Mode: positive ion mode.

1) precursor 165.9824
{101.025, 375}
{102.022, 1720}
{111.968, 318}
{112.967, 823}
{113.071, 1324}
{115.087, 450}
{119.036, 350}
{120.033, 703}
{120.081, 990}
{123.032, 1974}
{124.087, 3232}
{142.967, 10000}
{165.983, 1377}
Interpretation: Reads as inorganic or metal-containing ion. This scan alone may not settle the call. RT 459 s.

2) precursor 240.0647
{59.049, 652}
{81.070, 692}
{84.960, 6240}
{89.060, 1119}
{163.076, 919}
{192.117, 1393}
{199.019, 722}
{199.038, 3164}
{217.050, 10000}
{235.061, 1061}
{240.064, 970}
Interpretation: Reads as calcium adduct ion (CaC8H14N3O3+). RT 459 s.

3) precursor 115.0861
{56.050, 270} <C3H6N+ (loss of C2H5NO)>
{58.065, 2142} <C3H8N+ (loss of C2H3NO)>
{87.092, 1418} <C4H11N2+ (loss of CO)>
{115.087, 10000} <C5H11N2O+ precursor>
Interpretation: [M+H]+ of C5H10N2O; best candidate, uncertain: 1,3-Dimethyl-2-imidazolidinone, CN1CCN(C)C1=O. RT 462 s.
Structure candidates for C5H10N2O [M+H]+, most likely first: 1,3-Dimethyl-2-imidazolidinone, CN1CCN(C)C1=O 0.68 | 1-methylpiperazin-2-one, CN1CCNCC1=O 0.07 | something else 0.25

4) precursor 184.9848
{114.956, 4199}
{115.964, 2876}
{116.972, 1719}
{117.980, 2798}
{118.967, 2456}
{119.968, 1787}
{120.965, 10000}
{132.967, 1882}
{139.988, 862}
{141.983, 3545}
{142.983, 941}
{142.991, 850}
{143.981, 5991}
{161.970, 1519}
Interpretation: Reads as inorganic or metal-containing ion. RT 463 s.

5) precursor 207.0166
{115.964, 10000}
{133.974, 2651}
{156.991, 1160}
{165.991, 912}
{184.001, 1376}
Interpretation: Reads as inorganic or metal-containing ion. RT 465 s.

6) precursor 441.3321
{81.070, 2612} <C6H9+>
{85.101, 921} <C6H13+>
{89.060, 3904}
{95.086, 3271} <C7H11+>
{107.085, 1121} <C8H11+>
{109.101, 3533} <C8H13+>
{121.101, 1045} <C9H13+>
{135.117, 1549} <C10H15+>
{147.117, 884} <C11H15+>
{159.117, 1433} <C12H15+>
{357.148, 1005}
{358.151, 4597}
{359.146, 3142}
{441.334, 10000} <C29H45O3+ precursor>
Interpretation: Best ion formula, uncertain: C29H45O3+. This scan alone may not settle the call. RT 466 s.

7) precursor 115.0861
{56.050, 261} <C3H6N+ (loss of C2H5NO)>
{58.065, 2041} <C3H8N+ (loss of C2H3NO)>
{87.092, 1394} <C4H11N2+ (loss of CO)>
{115.086, 10000} <C5H11N2O+ precursor>
Interpretation: C5H11N2O+; most likely C5H10N2O as [M+H]+. No structure assigned. RT 467 s.
Structure candidates for C5H10N2O [M+H]+, most likely first: 1,3-Dimethyl-2-imidazolidinone, CN1CCN(C)C1=O 0.34 | 1-methylpiperazin-2-one, CN1CCNCC1=O 0.07 | something else 0.59

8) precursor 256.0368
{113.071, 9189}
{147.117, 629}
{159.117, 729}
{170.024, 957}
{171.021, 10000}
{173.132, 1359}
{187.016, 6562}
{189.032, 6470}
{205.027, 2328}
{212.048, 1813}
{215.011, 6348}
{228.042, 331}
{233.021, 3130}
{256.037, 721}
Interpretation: Neutral losses: CO2 to 212.048. Low-mass fragments fit 113.071 C5H9N2O+. RT 467 s.

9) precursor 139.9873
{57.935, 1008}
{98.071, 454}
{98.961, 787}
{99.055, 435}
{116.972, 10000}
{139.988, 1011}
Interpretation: Reads as inorganic or metal-containing ion. This scan alone may not settle the call. RT 469 s.

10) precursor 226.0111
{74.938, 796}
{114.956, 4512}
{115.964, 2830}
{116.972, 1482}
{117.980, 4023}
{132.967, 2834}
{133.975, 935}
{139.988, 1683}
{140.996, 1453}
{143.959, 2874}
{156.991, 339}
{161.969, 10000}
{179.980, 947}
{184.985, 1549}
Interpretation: Reads as inorganic or metal-containing ion. RT 469 s.

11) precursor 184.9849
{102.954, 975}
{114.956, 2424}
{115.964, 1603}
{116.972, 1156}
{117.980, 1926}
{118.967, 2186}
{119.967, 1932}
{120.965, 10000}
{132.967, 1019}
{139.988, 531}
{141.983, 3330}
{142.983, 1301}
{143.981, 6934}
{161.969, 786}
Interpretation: Reads as inorganic or metal-containing ion. RT 469 s.

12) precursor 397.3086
{69.070, 3450} <C5H9+>
{81.070, 2318} <C6H9+>
{85.065, 3230} <C5H9O+>
{113.060, 2230} <C6H9O2+>
{115.964, 2526}
{135.117, 2112} <C10H15+>
{145.101, 1248} <C11H13+>
{161.132, 2278} <C12H17+>
{253.195, 5491} <C19H25+>
{255.210, 10000} <C19H27+>
{283.241, 1243} <C21H31+>
{357.147, 7770}
{379.298, 2663} <C27H39O+ (loss of H2O)>
{397.312, 5717} <C27H41O2+ precursor>
Interpretation: Composition C27H41O2+; not identified further. This scan alone may not settle the call. RT 470 s.
Structure candidates, most likely first: diosgenin, CC1CCC2(OC1)OC1CC3C4CC=C5CC(O)CCC5(C)C4CCC3(C)C1C2C as [M+H-H2O]+ 0.24 | CC1CCC2(OC1)OC1CC3C4CC(O)C5CC=CCC5(C)C4CCC3(C)C1C2C as [M+H-H2O]+ 0.05 | Rockogenin, CC1CCC2(OC1)OC1CC3C4CCC5CC(O)CCC5(C)C4CC(O)C3(C)C1C2C as [M+H-2H2O]+ 0.03 | something else 0.68

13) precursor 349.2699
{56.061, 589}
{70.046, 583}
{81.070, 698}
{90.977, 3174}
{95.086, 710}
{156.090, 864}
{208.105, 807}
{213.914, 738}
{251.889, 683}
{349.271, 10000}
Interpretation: Low-mass fragments fit 95.086 C7H11+, 81.070 C6H9+. RT 471 s.

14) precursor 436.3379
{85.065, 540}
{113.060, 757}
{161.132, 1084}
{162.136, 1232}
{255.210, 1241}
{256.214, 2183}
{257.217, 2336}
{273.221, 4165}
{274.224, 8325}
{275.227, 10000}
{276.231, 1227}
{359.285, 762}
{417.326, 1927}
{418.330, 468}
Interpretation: Low-mass fragments fit 161.132 C12H17+, 113.060 C6H9O2+, 85.065 C5H9O+. RT 472 s.

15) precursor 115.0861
{56.050, 254} <C3H6N+ (loss of C2H5NO)>
{58.065, 2192} <C3H8N+ (loss of C2H3NO)>
{87.092, 1401} <C4H11N2+ (loss of CO)>
{115.086, 10000} <C5H11N2O+ precursor>
Interpretation: [M+H]+ of C5H10N2O; best candidate, uncertain: 1,3-Dimethyl-2-imidazolidinone, CN1CCN(C)C1=O. RT 472 s.
Structure candidates for C5H10N2O [M+H]+, most likely first: 1,3-Dimethyl-2-imidazolidinone, CN1CCN(C)C1=O 0.68 | 1-methylpiperazin-2-one, CN1CCNCC1=O 0.07 | something else 0.25

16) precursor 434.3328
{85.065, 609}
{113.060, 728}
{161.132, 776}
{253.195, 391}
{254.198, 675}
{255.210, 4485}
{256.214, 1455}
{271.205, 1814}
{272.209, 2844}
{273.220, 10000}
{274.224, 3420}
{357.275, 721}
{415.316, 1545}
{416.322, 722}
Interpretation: Low-mass fragments fit 161.132 C12H17+, 113.060 C6H9O2+, 85.065 C5H9O+. RT 474 s.

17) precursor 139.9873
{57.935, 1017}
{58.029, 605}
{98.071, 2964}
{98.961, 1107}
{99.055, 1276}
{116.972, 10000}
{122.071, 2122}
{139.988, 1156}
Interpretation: Reads as inorganic or metal-containing ion. This scan alone may not settle the call. RT 475 s.

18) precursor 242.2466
{57.070, 664} <C4H9+>
{69.070, 169} <C5H9+>
{71.086, 311} <C5H11+>
{88.076, 764} <C4H10NO+>
{102.091, 614} <C5H12NO+>
{114.956, 566}
{116.107, 159} <C6H14NO+>
{130.159, 296} <C8H20N+>
{132.967, 175}
{178.960, 1805}
{196.970, 293}
{200.201, 705} <C12H26NO+ (loss of C3H6)>
{201.976, 236}
{242.247, 10000} <C15H32NO+ precursor>
Interpretation: C15H32NO+; most likely C15H31NO as [M+H]+. No structure assigned. RT 475 s.

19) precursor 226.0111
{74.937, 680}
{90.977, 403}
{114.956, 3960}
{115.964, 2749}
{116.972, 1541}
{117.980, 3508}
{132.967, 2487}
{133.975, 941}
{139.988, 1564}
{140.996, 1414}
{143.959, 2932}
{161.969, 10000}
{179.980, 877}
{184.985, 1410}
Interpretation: Reads as inorganic or metal-containing ion. RT 475 s.

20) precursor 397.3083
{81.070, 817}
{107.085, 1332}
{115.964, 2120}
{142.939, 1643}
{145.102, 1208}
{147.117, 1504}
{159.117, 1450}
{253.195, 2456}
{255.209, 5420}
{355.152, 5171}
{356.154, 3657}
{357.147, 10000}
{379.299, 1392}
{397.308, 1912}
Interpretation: Composition C27H41O2+; not identified further. This scan alone may not settle the call. Much of the strong signal is not assigned to this ion. RT 477 s.

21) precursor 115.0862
{56.050, 271} <C3H6N+ (loss of C2H5NO)>
{58.065, 2157} <C3H8N+ (loss of C2H3NO)>
{87.092, 1456} <C4H11N2+ (loss of CO)>
{115.086, 10000} <C5H11N2O+ precursor>
Interpretation: C5H11N2O+; most likely C5H10N2O as [M+H]+. No structure assigned. RT 478 s.
Structure candidates for C5H10N2O [M+H]+, most likely first: 1,3-Dimethyl-2-imidazolidinone, CN1CCN(C)C1=O 0.34 | 1-methylpiperazin-2-one, CN1CCNCC1=O 0.07 | something else 0.59

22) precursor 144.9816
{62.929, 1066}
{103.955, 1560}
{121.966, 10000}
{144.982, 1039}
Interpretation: Reads as inorganic or metal-containing ion. RT 478 s.

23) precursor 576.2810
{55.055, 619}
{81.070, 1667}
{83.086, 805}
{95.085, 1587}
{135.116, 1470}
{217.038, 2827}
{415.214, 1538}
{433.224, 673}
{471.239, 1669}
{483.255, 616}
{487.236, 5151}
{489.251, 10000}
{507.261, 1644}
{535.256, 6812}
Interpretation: Low-mass fragments fit 135.116 C10H15+, 95.085 C7H11+, 83.086 C6H11+, 81.070 C6H9+, 55.055 C4H7+. Formula candidates: C27H46NO10S+, score 0.24. RT 479 s.

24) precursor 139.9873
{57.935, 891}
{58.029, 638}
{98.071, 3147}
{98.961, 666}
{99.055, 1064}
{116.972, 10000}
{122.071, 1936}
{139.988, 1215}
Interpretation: Reads as inorganic or metal-containing ion. This scan alone may not settle the call. RT 481 s.

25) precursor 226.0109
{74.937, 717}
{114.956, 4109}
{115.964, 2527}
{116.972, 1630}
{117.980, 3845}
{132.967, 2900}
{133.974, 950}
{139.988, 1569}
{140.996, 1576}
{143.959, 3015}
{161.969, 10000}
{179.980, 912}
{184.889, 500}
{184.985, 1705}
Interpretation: Reads as inorganic or metal-containing ion. RT 481 s.

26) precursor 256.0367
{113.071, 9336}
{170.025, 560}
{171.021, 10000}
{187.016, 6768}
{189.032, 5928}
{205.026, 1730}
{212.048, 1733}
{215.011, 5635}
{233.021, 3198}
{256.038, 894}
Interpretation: Neutral losses: CO2 to 212.048. Low-mass fragments fit 113.071 C5H9N2O+. Formula candidates: C9H10N3O4S+, score 0.11. RT 481 s.

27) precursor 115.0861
{56.050, 280} <C3H6N+ (loss of C2H5NO)>
{58.065, 2065} <C3H8N+ (loss of C2H3NO)>
{87.092, 1425} <C4H11N2+ (loss of CO)>
{115.086, 10000} <C5H11N2O+ precursor>
Interpretation: C5H11N2O+; most likely C5H10N2O as [M+H]+. No structure assigned. RT 483 s.
Structure candidates for C5H10N2O [M+H]+, most likely first: 1,3-Dimethyl-2-imidazolidinone, CN1CCN(C)C1=O 0.34 | 1-methylpiperazin-2-one, CN1CCNCC1=O 0.07 | something else 0.59

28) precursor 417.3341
{71.086, 714} <C5H11+>
{81.070, 5854} <C6H9+>
{99.080, 2069} <C6H11O+>
{121.101, 597} <C9H13+>
{253.195, 10000}
{255.209, 507}
{256.214, 669}
{269.189, 620}
{271.206, 2839} <C19H27O+>
{273.219, 539}
{274.225, 536}
{283.241, 1511} <C21H31+>
{363.304, 1246} <C27H39+ (loss of 3 H2O)>
{381.315, 1050} <C27H41O+ (loss of 2 H2O)>
Interpretation: Composition C27H45O3+; not identified further. RT 484 s.
Structure candidates, most likely first: CC(CO)CCC(O)C(C)C1C(O)CC2C3CC=C4CC(O)CCC4(C)C3CCC21C as [M+H-H2O]+ 0.20 | 22,25-dihydroxyvitamin D3, C=C1CCC(O)CC1=CC=C1CCCC2(C)C1CCC2C(C)C(O)CCC(C)(C)O as [M+H]+ 0.06 | CC(C)CC1OC1C(C)C1(O)CCC2C3CC=C4CC(O)CCC4(C)C3CCC21C as [M+H]+ 0.06 | something else 0.68

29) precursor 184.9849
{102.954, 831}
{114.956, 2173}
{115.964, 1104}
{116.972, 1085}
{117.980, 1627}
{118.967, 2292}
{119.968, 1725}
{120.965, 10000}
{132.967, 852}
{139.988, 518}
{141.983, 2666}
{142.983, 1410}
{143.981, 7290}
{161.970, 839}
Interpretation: Reads as inorganic or metal-containing ion. RT 485 s.

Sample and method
Species: Capra hircus
MS platform: Q Exactive
Preparation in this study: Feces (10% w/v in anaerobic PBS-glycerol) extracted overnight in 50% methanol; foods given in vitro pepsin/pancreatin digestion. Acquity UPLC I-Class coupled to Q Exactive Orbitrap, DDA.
Extract: 50% methanol
Material: feces
Method: LC-MS/MS, Q Exactive, DDA
Dataset: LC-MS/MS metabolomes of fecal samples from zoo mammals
